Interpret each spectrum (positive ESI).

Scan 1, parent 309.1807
55.0550  14 [C4H7+]
71.0862  19 [C5H11+]
83.0861  38 [C6H11+]
99.0809  11 [C6H11O+]
126.0915  100 [C7H12NO+]
139.0502  21 [C6H7N2O2+]
166.0863  31 [C9H12NO2+]
291.1358  10
291.1719  43
309.1799  7 [C16H25N2O4+ precursor]
Likely formula C16H24N2O4 ([M+H]+, ion C16H25N2O4+). This scan alone may not settle the call. Eluted at 3.1 min.

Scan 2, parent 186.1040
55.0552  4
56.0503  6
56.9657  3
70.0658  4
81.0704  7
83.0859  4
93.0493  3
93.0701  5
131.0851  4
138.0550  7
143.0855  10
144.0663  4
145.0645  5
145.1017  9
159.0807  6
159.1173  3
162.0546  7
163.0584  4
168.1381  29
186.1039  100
Small ions: 145.1017 C11H13+, 145.0645 C10H9O+, 143.0855 C11H11+, 131.0851 C10H11+, 93.0701 C7H9+, 83.0859 C6H11+, 81.0704 C6H9+. Formula: undetermined. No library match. Eluted at 3.1 min.

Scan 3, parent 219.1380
56.9655  12
56.9858  8
63.9086  6
81.0705  10 [C6H9+]
91.0550  12 [C7H7+]
93.0704  12 [C7H9+]
105.0703  20 [C8H9+]
107.0492  10 [C7H7O+]
107.0859  17 [C8H11+]
117.0701  16 [C9H9+]
119.0856  10 [C9H11+]
121.0652  7 [C8H9O+]
127.0975  9
131.0857  26 [C10H11+]
145.1015  24 [C11H13+]
157.0650  8 [C11H9O+]
159.1171  39 [C12H15+]
163.0757  11 [C10H11O2+]
173.0956  14 [C12H13O+]
173.1314  42
176.0709  15
177.0909  27 [C11H13O2+]
183.1161  13 [C14H15+]
191.1066  12 [C12H15O2+]
201.1278  29 [C14H17O+]
210.0443  20
212.0584  8
219.1384  100 [C14H19O2+ precursor]
Ion formula C14H19O2+; adduct and structure open. Eluted at 3.1 min.

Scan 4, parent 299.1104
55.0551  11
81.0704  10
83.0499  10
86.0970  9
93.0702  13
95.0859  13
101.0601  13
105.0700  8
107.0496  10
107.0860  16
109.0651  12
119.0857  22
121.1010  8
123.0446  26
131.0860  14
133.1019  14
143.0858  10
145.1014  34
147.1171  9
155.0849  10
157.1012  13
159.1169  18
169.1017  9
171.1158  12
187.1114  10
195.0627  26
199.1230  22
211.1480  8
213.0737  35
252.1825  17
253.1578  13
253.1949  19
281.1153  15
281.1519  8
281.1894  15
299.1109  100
Small ions: 169.1017 C13H13+, 159.1169 C12H15+, 157.1012 C12H13+, 147.1171 C11H15+, 145.1014 C11H13+, 143.0858 C11H11+, 131.0860 C10H11+, 123.0446 C7H7O2+, 121.1010 C9H13+, 119.0857 C9H11+, 109.0651 C7H9O+, 107.0860 C8H11+, 107.0496 C7H7O+, 105.0700 C8H9+, 101.0601 C5H9O2+, 95.0859 C7H11+, 93.0702 C7H9+, 86.0970 C5H12N+, 81.0704 C6H9+. Possible markers: 86.0970 (leucine or isoleucine immonium). Formula: undetermined. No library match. Eluted at 3.1 min.

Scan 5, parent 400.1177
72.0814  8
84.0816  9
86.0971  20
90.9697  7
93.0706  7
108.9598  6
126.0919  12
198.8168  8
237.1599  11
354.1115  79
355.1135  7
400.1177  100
Best ion formula, uncertain: C24H18NO5+. This scan alone may not settle the call. Eluted at 3.1 min.

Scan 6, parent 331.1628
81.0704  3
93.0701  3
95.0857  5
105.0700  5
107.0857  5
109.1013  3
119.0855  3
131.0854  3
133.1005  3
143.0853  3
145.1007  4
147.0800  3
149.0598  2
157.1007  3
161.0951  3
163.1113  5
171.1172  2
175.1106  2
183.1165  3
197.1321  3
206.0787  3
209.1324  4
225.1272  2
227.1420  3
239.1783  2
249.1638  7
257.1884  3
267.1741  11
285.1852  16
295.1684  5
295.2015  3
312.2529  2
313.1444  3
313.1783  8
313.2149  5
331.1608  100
Small ions: 171.1172 C13H15+, 163.1113 C11H15O+, 147.0800 C10H11O+, 143.0853 C11H11+, 131.0854 C10H11+, 119.0855 C9H11+, 109.1013 C8H13+, 107.0857 C8H11+, 105.0700 C8H9+, 95.0857 C7H11+, 93.0701 C7H9+, 81.0704 C6H9+. Formula: undetermined. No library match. Eluted at 3.1 min.

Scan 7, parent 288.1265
67.0551  8 [C5H7+]
69.0707  5 [C5H9+]
81.0707  8 [C6H9+]
86.0063  6 [C3H4NS+]
87.0268  9 [C4H7S+]
91.0549  4 [C7H7+]
93.0706  7 [C7H9+]
95.0861  20 [C7H11+]
105.0704  6 [C8H9+]
109.1018  6 [C8H13+]
114.0373  7 [C5H8NS+]
119.0861  8 [C9H11+]
121.1014  9 [C9H13+]
130.0654  4 [C9H8N+]
131.0860  7 [C10H11+]
133.1012  7 [C10H13+]
143.0855  5 [C11H11+]
145.1015  7 [C11H13+]
153.0733  7 [C9H13S+]
159.0808  7 [C11H11O+]
159.1170  7 [C12H15+]
161.0598  4 [C10H9O2+]
185.1327  5
201.0941  19 [C10H17O2S+]
211.1507  4
225.1627  7
227.1439  4
228.1039  8
241.1964  5
242.1209  100 [C12H20NO2S+]
243.1239  7
251.1803  5
269.1902  8
288.1261  45 [C13H22NO4S+ precursor]
Best ion formula, uncertain: C13H22NO4S+. Class: Carboxylic acids and derivatives. This scan alone may not settle the call. Eluted at 3.1 min.

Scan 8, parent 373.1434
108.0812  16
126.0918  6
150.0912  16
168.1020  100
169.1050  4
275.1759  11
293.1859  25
Small ions: 150.0912 C9H12NO+, 126.0918 C7H12NO+, 108.0812 C7H10N+. Formula: undetermined. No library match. Eluted at 3.1 min.

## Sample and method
Sample origin: Rattus norvegicus
MS platform: Q Exactive
Latitude and longitude as deposited: 42.06 N, 87.67 W
Treatment: control diet
Time: time point 2
Material: feces
Strain: Sprague Dawley
Extract: methanol-water methanol-water (1:1)
Method: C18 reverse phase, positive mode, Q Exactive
Project: ONR Primary - Stool and Plasma
